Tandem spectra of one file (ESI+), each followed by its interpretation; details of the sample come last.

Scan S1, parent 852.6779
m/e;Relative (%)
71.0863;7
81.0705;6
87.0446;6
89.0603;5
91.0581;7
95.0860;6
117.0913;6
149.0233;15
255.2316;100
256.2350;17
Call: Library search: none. No formula scored well. Small ions: 117.0913 C6H13O2+, 95.0860 C7H11+, 89.0603 C4H9O2+, 87.0446 C4H7O2+, 81.0705 C6H9+, 71.0863 C5H11+. Eluted at 50.0 min.

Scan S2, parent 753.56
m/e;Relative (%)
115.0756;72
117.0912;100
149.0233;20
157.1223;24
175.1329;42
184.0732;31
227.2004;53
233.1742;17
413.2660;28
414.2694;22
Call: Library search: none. No formula scored well. Small ions: 117.0912 C6H13O2+, 115.0756 C6H11O2+. Eluted at 50.0 min.

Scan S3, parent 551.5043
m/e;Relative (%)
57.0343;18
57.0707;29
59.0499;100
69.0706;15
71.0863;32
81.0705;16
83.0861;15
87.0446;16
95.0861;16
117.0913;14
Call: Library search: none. No formula scored well. Small ions: 117.0913 C6H13O2+, 95.0861 C7H11+, 87.0446 C4H7O2+, 83.0861 C6H11+, 81.0705 C6H9+, 71.0863 C5H11+, 69.0706 C5H9+, 59.0499 C3H7O+, 57.0707 C4H9+, 57.0343 C3H5O+. Eluted at 50.0 min.

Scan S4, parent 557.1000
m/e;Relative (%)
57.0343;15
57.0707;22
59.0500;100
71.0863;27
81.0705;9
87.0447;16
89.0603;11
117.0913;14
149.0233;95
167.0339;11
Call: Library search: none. No formula scored well. Small ions: 117.0913 C6H13O2+, 89.0603 C4H9O2+, 87.0447 C4H7O2+, 81.0705 C6H9+, 71.0863 C5H11+, 59.0500 C3H7O+, 57.0707 C4H9+, 57.0343 C3H5O+. Eluted at 50.0 min.

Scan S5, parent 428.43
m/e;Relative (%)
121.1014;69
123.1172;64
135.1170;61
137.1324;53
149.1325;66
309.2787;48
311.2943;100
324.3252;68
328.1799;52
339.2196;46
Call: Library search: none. No formula scored well. Small ions: 149.1325 C11H17+, 137.1324 C10H17+, 135.1170 C10H15+, 123.1172 C9H15+, 121.1014 C9H13+. Eluted at 50.0 min.

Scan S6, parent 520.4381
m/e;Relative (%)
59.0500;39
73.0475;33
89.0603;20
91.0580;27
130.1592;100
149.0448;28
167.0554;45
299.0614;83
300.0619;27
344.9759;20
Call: Likely siloxane background ion. A better scan would help confirm this. Eluted at 50.1 min.

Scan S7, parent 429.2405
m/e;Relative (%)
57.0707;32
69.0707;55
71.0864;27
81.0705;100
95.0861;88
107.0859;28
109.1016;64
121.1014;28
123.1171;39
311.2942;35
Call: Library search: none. No formula scored well. Small ions: 123.1171 C9H15+, 121.1014 C9H13+, 109.1016 C8H13+, 107.0859 C8H11+, 95.0861 C7H11+, 81.0705 C6H9+, 71.0864 C5H11+, 69.0707 C5H9+. Eluted at 50.1 min.

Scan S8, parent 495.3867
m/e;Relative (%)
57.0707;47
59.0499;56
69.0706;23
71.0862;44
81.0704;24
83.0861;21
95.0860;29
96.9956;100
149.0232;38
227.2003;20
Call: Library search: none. No formula scored well. Small ions: 95.0860 C7H11+, 83.0861 C6H11+, 81.0704 C6H9+, 71.0862 C5H11+, 69.0706 C5H9+, 59.0499 C3H7O+, 57.0707 C4H9+. Eluted at 50.1 min.

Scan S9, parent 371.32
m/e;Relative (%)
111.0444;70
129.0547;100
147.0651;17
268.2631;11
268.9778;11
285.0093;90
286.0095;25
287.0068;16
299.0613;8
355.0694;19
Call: Likely siloxane background ion. A better scan would help confirm this. Eluted at 50.1 min.

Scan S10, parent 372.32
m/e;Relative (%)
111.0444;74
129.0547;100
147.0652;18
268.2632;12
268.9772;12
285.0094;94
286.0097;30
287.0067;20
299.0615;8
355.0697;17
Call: [M+H]+ of C22H42O4; a weak lead is Di(2-ethylhexyl) adipate, CCCCC(CC)COC(=O)CCCCC(=O)OCC(CC)CCCC or something close to it. What was isolated is the M+1 isotope of that ion. Eluted at 50.2 min.

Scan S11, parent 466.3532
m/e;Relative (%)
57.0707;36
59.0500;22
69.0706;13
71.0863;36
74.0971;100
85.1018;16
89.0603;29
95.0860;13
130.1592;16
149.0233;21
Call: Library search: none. No formula scored well. Small ions: 130.1592 C8H20N+, 95.0860 C7H11+, 89.0603 C4H9O2+, 85.1018 C6H13+, 74.0971 C4H12N+, 71.0863 C5H11+, 69.0706 C5H9+, 59.0500 C3H7O+, 57.0707 C4H9+. Often a marker: 89.0603 (polyethylene glycol unit); isomers are possible. Eluted at 50.2 min.

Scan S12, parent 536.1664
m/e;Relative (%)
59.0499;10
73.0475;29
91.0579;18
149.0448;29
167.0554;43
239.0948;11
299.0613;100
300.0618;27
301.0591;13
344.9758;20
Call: Likely siloxane background ion. Eluted at 50.2 min.

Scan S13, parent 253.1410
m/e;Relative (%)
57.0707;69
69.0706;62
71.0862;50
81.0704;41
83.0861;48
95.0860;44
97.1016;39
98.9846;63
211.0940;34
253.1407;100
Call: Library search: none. No formula scored well. Small ions: 97.1016 C7H13+, 95.0860 C7H11+, 83.0861 C6H11+, 81.0704 C6H9+, 71.0862 C5H11+, 69.0706 C5H9+, 57.0707 C4H9+. Eluted at 50.3 min.

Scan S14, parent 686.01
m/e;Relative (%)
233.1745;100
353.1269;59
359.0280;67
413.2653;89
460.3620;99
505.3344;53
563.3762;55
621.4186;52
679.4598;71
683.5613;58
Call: Likely siloxane background ion. A better scan would help confirm this. Eluted at 50.3 min.

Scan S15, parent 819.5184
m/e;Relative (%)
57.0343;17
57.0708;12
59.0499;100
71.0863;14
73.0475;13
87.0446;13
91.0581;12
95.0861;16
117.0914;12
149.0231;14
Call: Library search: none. No formula scored well. Small ions: 117.0914 C6H13O2+, 95.0861 C7H11+, 87.0446 C4H7O2+, 71.0863 C5H11+, 59.0499 C3H7O+, 57.0343 C3H5O+. Eluted at 50.3 min.

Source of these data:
Organism or sample type: Theonella swinhoei
Mass spectrometer: Q Exactive
Preparation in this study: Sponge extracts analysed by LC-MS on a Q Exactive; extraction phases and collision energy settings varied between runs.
Project: Theonella swinhoei (white chemotype)
